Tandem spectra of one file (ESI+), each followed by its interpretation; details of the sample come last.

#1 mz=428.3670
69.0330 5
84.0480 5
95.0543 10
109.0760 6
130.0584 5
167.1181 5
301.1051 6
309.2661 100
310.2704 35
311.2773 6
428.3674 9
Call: Low-mass fragments fit 167.1181 C9H15N2O+, 109.0760 C6H9N2+. Retention 5.5 min.

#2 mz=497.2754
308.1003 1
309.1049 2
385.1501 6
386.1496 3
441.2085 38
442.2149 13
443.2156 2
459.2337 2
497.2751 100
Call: Tentative composition C26H34N8NaO+. This scan alone may not settle the call. Retention 5.6 min.

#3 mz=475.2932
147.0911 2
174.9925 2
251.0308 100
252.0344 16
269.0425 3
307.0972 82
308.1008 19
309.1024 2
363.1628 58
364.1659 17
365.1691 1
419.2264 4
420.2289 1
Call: Tentative composition C26H35N8O+. Another ion of the same compound would help confirm this. Some main peaks are unassigned, so the spectrum may be mixed. Retention 5.7 min.

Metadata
Species: Staphylococcus sp.
Mass spectrometer: impact HD
Preparation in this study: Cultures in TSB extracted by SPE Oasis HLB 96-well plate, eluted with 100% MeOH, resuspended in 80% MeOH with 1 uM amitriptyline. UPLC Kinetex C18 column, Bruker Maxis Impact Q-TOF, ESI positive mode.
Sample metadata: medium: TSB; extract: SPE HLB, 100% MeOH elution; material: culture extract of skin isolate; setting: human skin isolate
Data set: Human Skin Microbiome Isolates
